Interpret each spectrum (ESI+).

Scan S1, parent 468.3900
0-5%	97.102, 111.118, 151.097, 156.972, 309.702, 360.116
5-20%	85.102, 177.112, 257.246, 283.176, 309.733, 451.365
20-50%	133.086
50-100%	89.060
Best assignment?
Ion C24H54NO7+, likely [M+NH4]+ of C24H50O7; structure open. Class: Organooxygen compounds. RT 7.3 min.
Assigned peaks: 85.102: C6H13+; 97.102: C7H13+; 283.176: C12H27O7+; 451.365: C24H51O7+ (loss of NH3)
Possible structures for C24H50O7 [M+NH4]+ (probability): Hexaethylene glycol monododecyl ether, CCCCCCCCCCCCOCCOCCOCCOCCOCCOCCO 38%; CCCCCCCCCCC(C)OCCOCCOCCOCCOCCOCCO (in silico) 5%; other 57%

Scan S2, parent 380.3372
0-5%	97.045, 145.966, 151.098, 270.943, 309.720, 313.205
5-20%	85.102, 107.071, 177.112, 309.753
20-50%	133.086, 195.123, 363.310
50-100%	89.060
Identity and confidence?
[M+NH4]+ of C20H42O5; probably 3,6,9,12-Tetraoxatetracosan-1-ol, CCCCCCCCCCCCOCCOCCOCCOCCO or a near isomer. Class: Organooxygen compounds. RT 7.4 min.
Assigned peaks: 85.102: C6H13+; 107.071: C4H11O3+; 151.098: C6H15O4+; 195.123: C8H19O5+; 363.310: C20H43O5+ (loss of NH3)
Possible structures for C20H42O5 [M+NH4]+ (probability): 3,6,9,12-Tetraoxatetracosan-1-ol, CCCCCCCCCCCCOCCOCCOCCOCCO 82%; 2-[2-[2-[2-(3-methylundecoxy)ethoxy]ethoxy]ethoxy]ethanol, CCCCCCCCC(C)CCOCCOCCOCCOCCO 6%; other 12%

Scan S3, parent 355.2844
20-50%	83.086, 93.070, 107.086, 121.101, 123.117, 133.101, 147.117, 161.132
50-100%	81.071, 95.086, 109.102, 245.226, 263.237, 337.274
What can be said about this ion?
Ion C21H39O4+, likely [M+H]+ of C21H38O4; structure open. RT 7.6 min.
Assigned peaks: 81.071: C6H9+; 83.086: C6H11+; 93.070: C7H9+; 95.086: C7H11+; 107.086: C8H11+; 109.102: C8H13+; 121.101: C9H13+; 123.117: C9H15+; 133.101: C10H13+; 147.117: C11H15+; 161.132: C12H17+; 245.226: C18H29+; 263.237: C18H31O+ (loss of C3H8O3); 337.274: C21H37O3+ (loss of H2O)

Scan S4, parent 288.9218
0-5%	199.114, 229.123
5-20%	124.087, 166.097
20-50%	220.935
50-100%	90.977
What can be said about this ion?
Likely inorganic or metal-containing ion. RT 7.6 min.

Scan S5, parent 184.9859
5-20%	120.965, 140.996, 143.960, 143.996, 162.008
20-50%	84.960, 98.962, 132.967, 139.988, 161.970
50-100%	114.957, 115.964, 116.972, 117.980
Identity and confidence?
Likely inorganic or metal-containing ion. RT 7.8 min.

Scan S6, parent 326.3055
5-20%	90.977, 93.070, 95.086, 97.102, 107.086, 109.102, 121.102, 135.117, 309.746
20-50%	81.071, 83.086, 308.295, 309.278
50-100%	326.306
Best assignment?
A weak lead: NAE 18:1, C20H39NO2, [M+H]+. RT 7.8 min.
Assigned peaks: 81.071: C6H9+; 83.086: C6H11+; 93.070: C7H9+; 95.086: C7H11+; 97.102: C7H13+; 107.086: C8H11+; 109.102: C8H13+; 121.102: C9H13+; 135.117: C10H15+; 308.295: C20H38NO+ (loss of H2O); 309.278: C20H37O2+ (loss of NH3); 326.306: C20H40NO2+ precursor

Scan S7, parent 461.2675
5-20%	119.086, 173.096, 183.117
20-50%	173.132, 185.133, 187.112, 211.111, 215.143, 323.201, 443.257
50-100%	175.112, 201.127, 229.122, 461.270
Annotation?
Tentative composition C30H37O4+. RT 7.9 min.
Assigned peaks: 119.086: C9H11+; 173.096: C12H13O+; 173.132: C13H17+; 175.112: C12H15O+; 183.117: C14H15+; 185.133: C14H17+; 187.112: C13H15O+; 201.127: C14H17O+; 215.143: C15H19O+; 229.122: C15H17O2+; 323.201: C22H27O2+; 461.270: C30H37O4+ precursor

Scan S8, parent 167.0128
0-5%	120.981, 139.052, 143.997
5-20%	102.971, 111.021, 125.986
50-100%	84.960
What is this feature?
Likely inorganic or metal-containing ion. RT 8.0 min.

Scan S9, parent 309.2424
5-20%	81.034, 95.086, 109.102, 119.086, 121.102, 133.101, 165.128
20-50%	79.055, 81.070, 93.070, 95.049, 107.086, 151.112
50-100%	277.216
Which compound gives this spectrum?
Likely the lipid FA 18:3;O methyl ester (C19H32O3, [M+H]+). RT 8.1 min.
Assigned peaks: 79.055: C6H7+; 81.034: C5H5O+; 81.070: C6H9+; 93.070: C7H9+; 95.049: C6H7O+; 95.086: C7H11+; 107.086: C8H11+; 109.102: C8H13+; 119.086: C9H11+; 121.102: C9H13+; 133.101: C10H13+; 151.112: C10H15O+; 165.128: C11H17O+; 277.216: C18H29O2+ (loss of CH4O)

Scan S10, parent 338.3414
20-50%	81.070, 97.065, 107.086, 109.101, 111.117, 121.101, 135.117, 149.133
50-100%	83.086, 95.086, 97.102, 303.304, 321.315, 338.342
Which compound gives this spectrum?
Ion C22H44NO+, likely [M+H]+ of C22H43NO; structure open. Class: Fatty Acyls. RT 8.1 min.
Assigned peaks: 81.070: C6H9+; 83.086: C6H11+; 95.086: C7H11+; 97.065: C6H9O+; 97.102: C7H13+; 107.086: C8H11+; 109.101: C8H13+; 111.117: C8H15+; 121.101: C9H13+; 135.117: C10H15+; 149.133: C11H17+; 303.304: C22H39+ (loss of H2O + NH3); 338.342: C22H44NO+ precursor

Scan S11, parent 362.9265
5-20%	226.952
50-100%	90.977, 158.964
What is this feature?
Probably not a sample metabolite as such: salt cluster ion, C5H5O10Na6+. RT 8.2 min.

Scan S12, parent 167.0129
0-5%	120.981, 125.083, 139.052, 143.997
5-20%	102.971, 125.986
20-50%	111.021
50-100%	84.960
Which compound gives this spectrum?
Likely inorganic or metal-containing ion. RT 8.3 min.

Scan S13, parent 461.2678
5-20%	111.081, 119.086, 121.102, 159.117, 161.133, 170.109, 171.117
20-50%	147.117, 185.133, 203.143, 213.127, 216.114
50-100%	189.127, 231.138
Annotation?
Tentative composition C30H37O4+. RT 8.4 min.
Assigned peaks: 111.081: C7H11O+; 119.086: C9H11+; 121.102: C9H13+; 147.117: C11H15+; 159.117: C12H15+; 161.133: C12H17+; 171.117: C13H15+; 185.133: C14H17+; 189.127: C13H17O+; 203.143: C14H19O+; 213.127: C15H17O+; 216.114: C14H16O2+•; 231.138: C15H19O2+

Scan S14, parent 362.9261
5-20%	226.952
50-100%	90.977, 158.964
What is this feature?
Likely inorganic or metal-containing ion. RT 8.4 min.

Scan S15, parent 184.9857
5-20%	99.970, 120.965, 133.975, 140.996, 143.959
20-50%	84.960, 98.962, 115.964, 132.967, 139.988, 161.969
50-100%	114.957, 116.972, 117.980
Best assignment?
Likely inorganic or metal-containing ion. RT 8.5 min.

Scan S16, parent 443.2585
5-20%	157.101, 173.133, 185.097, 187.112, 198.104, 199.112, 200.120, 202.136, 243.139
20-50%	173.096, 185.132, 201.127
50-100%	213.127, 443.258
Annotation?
Formula candidates: C30H35O3+ (96% of fragment height). If C30H35O3+: fragment formulas: 243.139 C16H19O2+, 213.127 C15H17O+, 201.127 C14H17O+, 199.112 C14H15O+, 187.112 C13H15O+, 185.132 C14H17+, 185.097 C13H13O+, 173.133 C13H17+, 173.096 C12H13O+, 157.101 C12H13+. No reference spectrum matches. RT 8.6 min.

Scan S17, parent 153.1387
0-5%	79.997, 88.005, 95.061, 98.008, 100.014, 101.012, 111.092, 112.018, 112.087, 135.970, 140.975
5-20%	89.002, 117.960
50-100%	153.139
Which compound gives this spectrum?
Tentative composition C9H17N2+. This spectrum alone may not be enough to confirm it. RT 8.7 min.

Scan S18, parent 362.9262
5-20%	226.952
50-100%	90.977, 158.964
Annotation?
Probably not a sample metabolite as such: salt cluster ion, C5H5O10Na6+. RT 8.7 min.

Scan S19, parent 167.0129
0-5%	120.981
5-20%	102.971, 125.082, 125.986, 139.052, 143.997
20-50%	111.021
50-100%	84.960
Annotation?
Probably not a sample metabolite as such: calcium adduct ion, CaC5H7N2O2+. RT 8.7 min.

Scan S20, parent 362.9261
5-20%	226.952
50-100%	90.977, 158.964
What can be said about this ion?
Probably not a sample metabolite as such: salt cluster ion, C5H5O10Na6+. RT 9.1 min.

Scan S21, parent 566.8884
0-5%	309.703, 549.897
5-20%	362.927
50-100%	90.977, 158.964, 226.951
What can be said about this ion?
Likely inorganic or metal-containing ion. RT 9.2 min.

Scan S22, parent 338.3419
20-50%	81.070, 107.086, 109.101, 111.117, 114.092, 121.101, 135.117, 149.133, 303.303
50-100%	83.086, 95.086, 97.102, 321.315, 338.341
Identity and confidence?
Ion C22H44NO+, likely [M+H]+ of C22H43NO; structure open. Class: Fatty Acyls. RT 9.3 min.
Assigned peaks: 81.070: C6H9+; 83.086: C6H11+; 95.086: C7H11+; 97.102: C7H13+; 107.086: C8H11+; 109.101: C8H13+; 111.117: C8H15+; 114.092: C6H12NO+; 121.101: C9H13+; 135.117: C10H15+; 149.133: C11H17+; 321.315: C22H41O+ (loss of NH3); 338.341: C22H44NO+ precursor

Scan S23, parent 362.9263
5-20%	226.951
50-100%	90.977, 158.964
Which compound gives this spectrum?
Probably not a sample metabolite as such: salt cluster ion, C5H5O10Na6+. RT 9.4 min.

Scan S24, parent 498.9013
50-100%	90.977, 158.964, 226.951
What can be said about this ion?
Probably not a sample metabolite as such: salt cluster ion, C7H3O10F6Na6+. RT 9.4 min.

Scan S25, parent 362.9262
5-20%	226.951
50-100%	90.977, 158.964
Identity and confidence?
Probably not a sample metabolite as such: salt cluster ion, C5H5O10Na6+. RT 9.5 min.

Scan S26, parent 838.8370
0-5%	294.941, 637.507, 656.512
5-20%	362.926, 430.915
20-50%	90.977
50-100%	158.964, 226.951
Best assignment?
Probably not a sample metabolite as such: salt cluster ion, C12H8O20F6Na11+. This scan alone may not settle the call. RT 9.6 min.

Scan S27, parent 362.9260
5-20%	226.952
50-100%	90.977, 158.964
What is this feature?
Probably not a sample metabolite as such: salt cluster ion, C5H5O10Na6+. RT 9.6 min.

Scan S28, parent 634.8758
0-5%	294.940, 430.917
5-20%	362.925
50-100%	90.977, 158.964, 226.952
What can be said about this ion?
Likely inorganic or metal-containing ion. RT 9.6 min.

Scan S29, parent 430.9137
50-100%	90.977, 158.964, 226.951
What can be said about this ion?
Probably not a sample metabolite as such: salt cluster ion, C6H6O12Na7+. RT 9.6 min.

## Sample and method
Species: Stachytarpheta cayennensis
Acquired on: Q Exactive
This injection: extract: methanol-water (4:1); material: plant; method: C18 reverse phase, positive mode, Q Exactive; latitude and longitude as deposited: 21.63 N, 158.04 W
Study: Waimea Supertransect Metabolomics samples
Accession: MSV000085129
